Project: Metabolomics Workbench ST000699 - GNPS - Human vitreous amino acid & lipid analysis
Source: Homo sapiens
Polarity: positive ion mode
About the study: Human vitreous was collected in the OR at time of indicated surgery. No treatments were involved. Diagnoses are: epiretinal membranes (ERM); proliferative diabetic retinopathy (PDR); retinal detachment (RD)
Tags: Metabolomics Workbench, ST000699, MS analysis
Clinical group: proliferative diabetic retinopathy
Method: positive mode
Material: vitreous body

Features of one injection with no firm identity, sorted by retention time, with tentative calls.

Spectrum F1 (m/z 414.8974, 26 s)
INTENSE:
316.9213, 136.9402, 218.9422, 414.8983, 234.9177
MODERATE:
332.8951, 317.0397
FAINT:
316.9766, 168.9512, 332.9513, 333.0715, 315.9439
Likely inorganic or metal-containing ion.

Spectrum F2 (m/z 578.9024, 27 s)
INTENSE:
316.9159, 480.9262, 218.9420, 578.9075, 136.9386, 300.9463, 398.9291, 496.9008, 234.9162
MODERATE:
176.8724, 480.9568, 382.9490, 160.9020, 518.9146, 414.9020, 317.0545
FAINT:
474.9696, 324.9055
Likely inorganic or metal-containing ion.

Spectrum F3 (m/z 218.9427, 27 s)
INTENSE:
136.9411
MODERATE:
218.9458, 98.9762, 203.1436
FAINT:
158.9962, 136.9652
Likely inorganic or metal-containing ion.

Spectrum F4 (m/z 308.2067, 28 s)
INTENSE:
173.0806, 291.1803 [C14H27O6+ loss of NH3], 163.1332 [C8H19O3+ loss of C6H11NO3], 273.1688 [C14H25O5+ loss of H2O + NH3], 308.2075 [C14H30NO6+ precursor], 155.0696 [C8H11O3+ loss of C6H19NO3]
MODERATE:
145.1239, 255.1590 [C14H23O4+ loss of 2 H2O + NH3], 111.0442 [C6H7O2+ loss of C8H23NO4], 217.1081, 89.0598 [C4H9O2+], 107.0704 [C4H11O3+], 157.0861 [C8H13O3+ loss of C6H17NO3], 101.0608 [C5H9O2+], 55.0570, 83.0505
FAINT:
101.0941, 273.1086
Ion formula C14H30NO6+; adduct and structure open.

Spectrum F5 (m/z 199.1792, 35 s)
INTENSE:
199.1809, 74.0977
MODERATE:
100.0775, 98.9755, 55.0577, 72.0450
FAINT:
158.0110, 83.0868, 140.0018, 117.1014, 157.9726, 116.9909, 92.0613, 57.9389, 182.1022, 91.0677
Ion formula C11H23N2O+; adduct and structure open. A better scan would help confirm this.

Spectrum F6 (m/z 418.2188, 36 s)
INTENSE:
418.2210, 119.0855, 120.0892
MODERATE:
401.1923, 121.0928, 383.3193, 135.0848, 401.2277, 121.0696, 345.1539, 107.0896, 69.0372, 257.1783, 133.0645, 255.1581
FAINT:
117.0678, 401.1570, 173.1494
Precursor loses NH3 to 401.1923. Candidate ion formulas, none certain: C18H32N3O8+ (53% of fragment height). Under C18H32N3O8+: peaks explained: 401.1923 C18H29N2O8+, 345.1539 C16H25O8+, 133.0645 C9H9O+, 119.0855 C9H11+.

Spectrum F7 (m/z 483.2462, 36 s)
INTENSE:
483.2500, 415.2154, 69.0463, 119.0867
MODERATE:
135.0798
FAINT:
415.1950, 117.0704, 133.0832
Small ions: 119.0867 C9H11+, 117.0704 C9H9+.

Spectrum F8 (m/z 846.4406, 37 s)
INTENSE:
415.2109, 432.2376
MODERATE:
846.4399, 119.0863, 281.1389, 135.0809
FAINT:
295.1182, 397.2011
Small ions: 135.0809 C9H11O+, 119.0863 C9H11+.

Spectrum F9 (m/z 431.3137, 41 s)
INTENSE:
431.3151 [C27H43O4+ precursor], 133.0648 [C9H9O+], 415.2114, 395.2940 [C27H39O2+ loss of 2 H2O], 119.0858 [C9H11+], 297.1347, 414.1993
MODERATE:
413.3061 [C27H41O3+ loss of H2O], 135.0808 [C9H11O+], 279.1207, 367.2997 [C26H39O+ loss of CH2O2 + H2O], 377.2821 [C27H37O+ loss of 3 H2O]
FAINT:
281.1414, 344.1903, 120.0904, 280.1239, 177.1268 [C12H17O+], 297.2239
[M+H]+ of C27H42O4, probably CC(CCCC(C)C1CCC2C3C(O)CC4=CC(=O)CCC4(C)C3CCC12C)C(=O)O.
Candidates for C27H42O4 [M+H]+, with the chance of each: CC(CCCC(C)C1CCC2C3C(O)CC4=CC(=O)CCC4(C)C3CCC12C)C(=O)O, p=74% | CC(CCCC(C)C1(O)CCC2C3CCC4=CC(=O)CCC4(C)C3CCC21C)C(=O)O, p=4% | not listed, p=22%

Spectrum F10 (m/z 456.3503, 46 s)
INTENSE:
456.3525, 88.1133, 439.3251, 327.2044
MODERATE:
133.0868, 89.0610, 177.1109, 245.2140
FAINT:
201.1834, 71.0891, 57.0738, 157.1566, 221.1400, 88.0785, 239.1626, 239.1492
Precursor loses NH3 to 439.3251. Small ions: 133.0868 C6H13O3+. Often a marker: 133.0868 (polyethylene glycol unit); isomers are possible.

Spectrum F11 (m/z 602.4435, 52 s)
INTENSE:
602.4437 [C29H64NO11+ precursor]
MODERATE:
585.4228 [C29H61O11+ loss of NH3], 459.2786 [C20H43O11+ loss of C9H21N], 438.1950, 133.0857 [C6H13O3+]
FAINT:
89.0605 [C4H9O2+], 177.1138 [C11H15NO+•], 437.1995, 215.2037, 259.2302 [C18H29N+•], 415.2160, 542.1880, 265.1644 [C12H25O6+], 542.2242, 171.1725, 416.2174, 415.1987, 371.2187
Tentatively CCCCCCCCCOCCOCCOCCOCCOCCOCCOCCOCCOCCOCCO (C29H60O11, [M+NH4]+).
Candidates for C29H60O11 [M+NH4]+, with the chance of each: CCCCCCCCCOCCOCCOCCOCCOCCOCCOCCOCCOCCOCCO, p=53% | not listed, p=47%

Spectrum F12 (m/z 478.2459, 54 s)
INTENSE:
461.2199 [C26H29N4O4+ loss of NH3]
MODERATE:
437.1917, 353.1890 [C24H23N3+•], 165.0324
FAINT:
405.1505, 297.1281, 241.0613
[M+H]+ of C26H31N5O4, probably ensifentrine, COc1cc2c(cc1OC)-c1cc(=Nc3c(C)cc(C)cc3C)n(CCNC(N)=O)c(=O)n1CC2.
Candidates for C26H31N5O4 [M+H]+, with the chance of each: ensifentrine, COc1cc2c(cc1OC)-c1cc(=Nc3c(C)cc(C)cc3C)n(CCNC(N)=O)c(=O)n1CC2, p=77% | not listed, p=23%

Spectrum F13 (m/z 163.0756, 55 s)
INTENSE:
105.0345 [C7H5O+ loss of C3H6O], 77.0400, 163.0769 [C10H11O2+ precursor]
MODERATE:
51.0258, 146.0969
FAINT:
105.0561, 102.9705, 51.0480, 50.0156
Ion formula probably C10H11O2+. The call may need more than this one scan.
Candidates for C10H10O2 [M+H]+, with the chance of each: Allyl benzoate, C=CCOC(=O)c1ccccc1, p=20% | Benzoylacetone, CC(=O)CC(=O)c1ccccc1, p=4% | cyclopropyl benzoate, O=C(OC1CC1)c1ccccc1, p=3% | not listed, p=73%

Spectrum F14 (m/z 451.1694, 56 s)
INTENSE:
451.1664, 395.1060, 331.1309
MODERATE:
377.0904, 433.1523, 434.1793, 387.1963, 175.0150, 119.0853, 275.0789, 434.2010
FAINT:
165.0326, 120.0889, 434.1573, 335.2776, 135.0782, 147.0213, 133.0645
Precursor loses C4H8 to 395.1060. Small ions: 119.0853 C9H11+.

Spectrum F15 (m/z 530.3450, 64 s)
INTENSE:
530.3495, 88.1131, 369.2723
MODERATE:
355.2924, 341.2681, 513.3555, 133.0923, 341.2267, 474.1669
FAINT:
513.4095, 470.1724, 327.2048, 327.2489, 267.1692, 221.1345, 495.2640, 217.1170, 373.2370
Ion formula probably C29H49NNaO6+.
